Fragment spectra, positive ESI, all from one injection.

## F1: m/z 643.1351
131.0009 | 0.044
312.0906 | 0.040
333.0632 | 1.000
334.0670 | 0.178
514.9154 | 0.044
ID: Tentative composition C24H28N8NaO8S2+. (p = 0.79). Elutes at 232 s.

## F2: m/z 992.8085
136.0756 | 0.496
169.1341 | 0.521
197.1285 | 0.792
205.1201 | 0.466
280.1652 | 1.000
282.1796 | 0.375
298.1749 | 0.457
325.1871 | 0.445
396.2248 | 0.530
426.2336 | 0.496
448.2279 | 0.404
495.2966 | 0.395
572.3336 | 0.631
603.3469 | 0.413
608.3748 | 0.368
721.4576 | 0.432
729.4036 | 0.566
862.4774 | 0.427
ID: Fragments with one fitting formula: 169.1341 C9H17N2O+. Elutes at 270 s.

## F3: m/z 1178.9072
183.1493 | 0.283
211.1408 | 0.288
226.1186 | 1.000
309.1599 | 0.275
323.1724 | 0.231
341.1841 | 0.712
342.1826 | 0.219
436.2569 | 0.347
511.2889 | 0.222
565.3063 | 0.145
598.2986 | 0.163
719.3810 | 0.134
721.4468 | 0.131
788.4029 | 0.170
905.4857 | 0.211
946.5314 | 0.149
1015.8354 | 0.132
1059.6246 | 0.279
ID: No annotation. Elutes at 304 s.

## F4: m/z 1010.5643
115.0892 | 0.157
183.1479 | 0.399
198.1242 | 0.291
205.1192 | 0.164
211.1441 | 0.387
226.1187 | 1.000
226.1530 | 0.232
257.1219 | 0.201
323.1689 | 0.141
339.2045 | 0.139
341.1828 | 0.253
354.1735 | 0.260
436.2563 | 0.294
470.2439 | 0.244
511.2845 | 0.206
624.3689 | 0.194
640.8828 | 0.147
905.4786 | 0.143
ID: No annotation. Elutes at 305 s.

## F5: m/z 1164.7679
110.0731 | 0.237
183.1481 | 0.474
198.1233 | 0.170 [C9H16N3O2+]
211.1443 | 0.514 [C11H19N2O2+]
226.1185 | 1.000 [C10H16N3O3+]
323.1715 | 0.349
327.1673 | 0.338
436.2592 | 0.396 [C26H34N3O3+]
452.2811 | 0.241
511.2867 | 0.463
624.3707 | 0.263
640.3799 | 0.275
697.3716 | 0.224
721.4203 | 0.175
862.4722 | 0.244 [C34H64N13O13+]
1059.6150 | 0.244
1060.6072 | 0.211
1143.6532 | 0.267
ID: Likely formula C56H98N12O13 ([M+NH4]+, ion C56H102N13O13+). A better scan would help confirm this. (p = 0.70). Elutes at 305 s.

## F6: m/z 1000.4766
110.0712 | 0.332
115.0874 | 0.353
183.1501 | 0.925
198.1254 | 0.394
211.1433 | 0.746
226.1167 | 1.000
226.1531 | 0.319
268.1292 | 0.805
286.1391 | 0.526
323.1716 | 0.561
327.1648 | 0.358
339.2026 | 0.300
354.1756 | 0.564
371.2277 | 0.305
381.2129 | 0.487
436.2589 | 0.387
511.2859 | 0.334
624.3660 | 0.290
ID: Fragments with one fitting formula: 115.0874 C5H11N2O+, 110.0712 C5H8N3+. Possible markers: 110.0712 (histidine immonium). Elutes at 312 s.

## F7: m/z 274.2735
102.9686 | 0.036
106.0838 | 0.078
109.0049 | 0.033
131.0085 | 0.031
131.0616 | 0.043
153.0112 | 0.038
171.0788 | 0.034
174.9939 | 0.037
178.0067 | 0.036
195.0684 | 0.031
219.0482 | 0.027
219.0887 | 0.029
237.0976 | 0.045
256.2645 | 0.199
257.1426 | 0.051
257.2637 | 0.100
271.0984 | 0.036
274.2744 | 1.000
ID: Tentative composition C16H36NO2+. Elutes at 319 s.

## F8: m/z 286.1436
88.0410 | 0.064
100.9919 | 0.067
115.0576 | 0.511
117.0720 | 0.061
125.9604 | 0.074
128.9865 | 0.060
131.0531 | 0.064
135.0446 | 0.513 [C8H7O2+]
136.0447 | 0.107
143.0477 | 0.247
171.0446 | 0.422 [C11H7O2+]
172.0484 | 0.183
172.0728 | 0.062
173.0597 | 0.232 [C11H9O2+]
201.0542 | 1.000 [C12H9O3+]
202.0602 | 0.246
207.1247 | 0.056
286.1410 | 0.199 [precursor]
ID: The ion is C17H20NO3+. Class: Benzodioxoles. A better scan would help confirm this. (p = 0.98). Elutes at 332 s.

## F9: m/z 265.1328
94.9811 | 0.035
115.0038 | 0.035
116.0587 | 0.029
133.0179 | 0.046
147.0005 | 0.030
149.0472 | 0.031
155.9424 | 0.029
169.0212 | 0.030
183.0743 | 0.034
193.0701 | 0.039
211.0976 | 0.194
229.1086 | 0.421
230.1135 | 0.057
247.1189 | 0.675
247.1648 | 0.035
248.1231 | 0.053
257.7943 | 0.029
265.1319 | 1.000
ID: Tentative composition C17H17N2O+. A better scan would help confirm this. Elutes at 368 s.

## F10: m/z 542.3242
86.0997 | 0.081
146.9825 | 0.127
184.0724 | 1.000 [C5H15NO4P+]
208.9666 | 0.093
266.2141 | 0.076
266.2422 | 0.088
290.9870 | 0.083
293.1656 | 0.097
311.0697 | 0.088
313.1753 | 0.094
327.1057 | 0.078
337.2770 | 0.172 [C24H35N+•]
338.2781 | 0.188
343.1793 | 0.080
360.9841 | 0.079
364.2152 | 0.081
434.7634 | 0.076
483.2509 | 0.620 [C25H40O7P+]
ID: A weak lead: LPC 20:5, C28H48NO7P, [M+H]+. (p = 0.58). Elutes at 380 s.

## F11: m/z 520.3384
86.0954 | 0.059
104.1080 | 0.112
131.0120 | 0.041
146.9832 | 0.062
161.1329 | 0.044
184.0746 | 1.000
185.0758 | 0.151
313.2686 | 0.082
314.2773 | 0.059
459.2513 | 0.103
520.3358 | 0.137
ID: The ion is C26H51NO7P+. A better scan would help confirm this. Elutes at 384 s.

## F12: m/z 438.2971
121.0275 | 0.057 [C7H5O2+]
266.2833 | 1.000 [C18H36N+]
267.2875 | 0.232
284.2932 | 0.179 [C18H38NO+]
311.1924 | 0.048
329.1979 | 0.061
364.2655 | 0.055
420.2917 | 0.047
ID: Probably LPE O-16:1, C21H44NO6P, as [M+H]+. A better scan would help confirm this. (p = 0.71). Elutes at 400 s.

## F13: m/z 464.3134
142.0342 | 0.121
155.0128 | 0.142
165.9765 | 0.066
247.1414 | 0.061
270.8312 | 0.058
292.3002 | 1.000 [C20H38N+]
293.2999 | 0.231
294.3075 | 0.099
296.9925 | 0.063
310.3112 | 0.373 [C20H40NO+]
311.3163 | 0.133
330.0412 | 0.059
337.2070 | 0.091
357.2181 | 0.069
390.2786 | 0.075 [C20H41NO4P+]
446.3030 | 0.085 [C23H45NO5P+]
447.2725 | 0.064
464.3077 | 0.153
ID: A weak lead: LPE O-18:2, C23H46NO6P, [M+H]+. (p = 0.60). Elutes at 410 s.

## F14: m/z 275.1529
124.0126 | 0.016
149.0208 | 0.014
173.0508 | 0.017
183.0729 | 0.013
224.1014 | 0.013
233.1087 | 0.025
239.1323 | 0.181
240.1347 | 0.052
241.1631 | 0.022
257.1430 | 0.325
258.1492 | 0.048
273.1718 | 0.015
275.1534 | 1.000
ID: Mass differences fit H2O to 257.1430, 2 H2O to 239.1323. Elutes at 417 s.

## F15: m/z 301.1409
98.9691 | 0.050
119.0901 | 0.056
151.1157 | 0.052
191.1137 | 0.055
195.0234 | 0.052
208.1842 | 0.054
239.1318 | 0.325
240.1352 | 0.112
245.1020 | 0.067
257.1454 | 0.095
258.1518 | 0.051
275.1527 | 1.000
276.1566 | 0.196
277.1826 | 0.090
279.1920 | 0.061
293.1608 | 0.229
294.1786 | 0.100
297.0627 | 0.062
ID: The ion is C16H22NaO4+. This ion alone may not settle the call. Much of the strong signal is not assigned to this ion. Elutes at 418 s.

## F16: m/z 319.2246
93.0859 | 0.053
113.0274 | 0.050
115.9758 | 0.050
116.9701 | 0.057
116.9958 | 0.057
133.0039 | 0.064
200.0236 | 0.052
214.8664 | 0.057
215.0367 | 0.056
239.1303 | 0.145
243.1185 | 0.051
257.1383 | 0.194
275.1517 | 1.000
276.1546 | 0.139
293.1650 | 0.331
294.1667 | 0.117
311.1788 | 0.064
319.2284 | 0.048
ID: Tentative composition C18H32NaO3+. This ion alone may not settle the call. Much of the strong signal is not assigned to this ion. Elutes at 420 s.

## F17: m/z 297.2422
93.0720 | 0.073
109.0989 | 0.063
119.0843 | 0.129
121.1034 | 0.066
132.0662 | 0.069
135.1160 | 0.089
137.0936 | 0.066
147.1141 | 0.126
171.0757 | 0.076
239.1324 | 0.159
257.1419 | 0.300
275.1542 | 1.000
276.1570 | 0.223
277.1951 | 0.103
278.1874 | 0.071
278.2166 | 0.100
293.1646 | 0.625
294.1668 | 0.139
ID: Tentative composition C18H33O3+. A better scan would help confirm this. Much of the strong signal is not assigned to this ion. Elutes at 420 s.

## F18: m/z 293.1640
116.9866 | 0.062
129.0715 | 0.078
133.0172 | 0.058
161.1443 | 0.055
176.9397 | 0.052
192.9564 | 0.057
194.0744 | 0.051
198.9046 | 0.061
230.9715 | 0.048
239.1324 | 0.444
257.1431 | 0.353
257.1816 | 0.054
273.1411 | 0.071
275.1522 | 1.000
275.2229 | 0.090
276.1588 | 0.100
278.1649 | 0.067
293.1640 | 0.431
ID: Mass differences fit 2 H2O to 257.1431, 3 H2O to 239.1324. Elutes at 425 s.

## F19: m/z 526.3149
99.1172 | 0.050 [C7H15+]
124.9681 | 0.058
155.0091 | 0.053
167.9823 | 0.147
173.0254 | 0.051
215.0350 | 0.054 [C12H7O4+]
256.0078 | 0.057
267.2712 | 0.087
276.1529 | 0.052
303.1881 | 0.076
341.3042 | 1.000 [C21H41O3+]
342.3066 | 0.179
354.3103 | 0.090
421.2793 | 0.057
425.8058 | 0.063
465.2353 | 0.214
466.2328 | 0.075
506.3595 | 0.066
ID: Tentative composition C24H49NO9P+. (p = 0.81). Elutes at 425 s.

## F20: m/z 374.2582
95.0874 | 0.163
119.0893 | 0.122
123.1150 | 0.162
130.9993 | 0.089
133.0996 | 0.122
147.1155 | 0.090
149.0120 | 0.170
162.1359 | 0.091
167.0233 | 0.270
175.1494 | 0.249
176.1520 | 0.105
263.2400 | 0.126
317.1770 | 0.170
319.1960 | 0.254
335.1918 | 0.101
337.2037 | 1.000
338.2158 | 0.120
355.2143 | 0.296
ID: No annotation. Elutes at 460 s.

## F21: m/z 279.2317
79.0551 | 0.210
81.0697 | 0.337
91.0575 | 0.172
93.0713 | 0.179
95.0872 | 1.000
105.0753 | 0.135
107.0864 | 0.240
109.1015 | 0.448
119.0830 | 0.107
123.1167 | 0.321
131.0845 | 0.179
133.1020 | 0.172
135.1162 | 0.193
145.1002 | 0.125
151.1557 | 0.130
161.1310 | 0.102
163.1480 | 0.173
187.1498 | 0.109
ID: The ion is C18H31O2+. A better scan would help confirm this. Elutes at 462 s.

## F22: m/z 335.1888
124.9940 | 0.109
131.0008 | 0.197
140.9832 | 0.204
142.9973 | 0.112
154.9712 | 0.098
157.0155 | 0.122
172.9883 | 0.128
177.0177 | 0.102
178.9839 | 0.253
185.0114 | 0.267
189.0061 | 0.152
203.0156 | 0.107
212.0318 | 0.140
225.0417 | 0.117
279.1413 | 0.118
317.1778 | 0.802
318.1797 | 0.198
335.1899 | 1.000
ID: Mass differences fit H2O to 317.1778. Elutes at 463 s.

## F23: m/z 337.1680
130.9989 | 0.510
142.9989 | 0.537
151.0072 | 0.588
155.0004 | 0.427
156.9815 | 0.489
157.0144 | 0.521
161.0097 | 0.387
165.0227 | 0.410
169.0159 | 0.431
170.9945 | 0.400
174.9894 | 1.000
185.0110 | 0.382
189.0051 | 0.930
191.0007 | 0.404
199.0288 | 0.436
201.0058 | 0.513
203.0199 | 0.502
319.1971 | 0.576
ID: Likely metal adduct ion. A better scan would help confirm this. (p = 0.59). Elutes at 486 s.

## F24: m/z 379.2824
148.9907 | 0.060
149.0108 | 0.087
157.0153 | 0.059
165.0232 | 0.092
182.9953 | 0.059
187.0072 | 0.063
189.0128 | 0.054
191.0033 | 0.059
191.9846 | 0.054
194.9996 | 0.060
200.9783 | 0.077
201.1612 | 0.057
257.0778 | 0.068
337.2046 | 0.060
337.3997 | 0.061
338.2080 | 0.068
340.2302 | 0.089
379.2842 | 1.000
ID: The ion is C21H40NaO4+. This ion alone may not settle the call. Elutes at 487 s.

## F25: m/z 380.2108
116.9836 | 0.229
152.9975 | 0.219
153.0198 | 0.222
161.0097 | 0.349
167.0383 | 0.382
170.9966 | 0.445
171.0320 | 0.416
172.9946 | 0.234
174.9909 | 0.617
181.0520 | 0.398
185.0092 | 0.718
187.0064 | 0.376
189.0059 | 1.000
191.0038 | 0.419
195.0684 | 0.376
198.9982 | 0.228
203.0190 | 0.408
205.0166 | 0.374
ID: Likely metal adduct ion. (p = 0.60). Elutes at 512 s.

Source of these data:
Source: Homo sapiens
Instrument: maXis
Study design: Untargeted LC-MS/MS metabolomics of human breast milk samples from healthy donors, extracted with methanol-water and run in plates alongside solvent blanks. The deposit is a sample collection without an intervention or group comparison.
Sample metadata: material: breast milk; clinical group: healthy; extract: methanol-water (4:1); method: positive ESI, C18 RP-UPLC, maXis Impact, 5 uL injection
MassIVE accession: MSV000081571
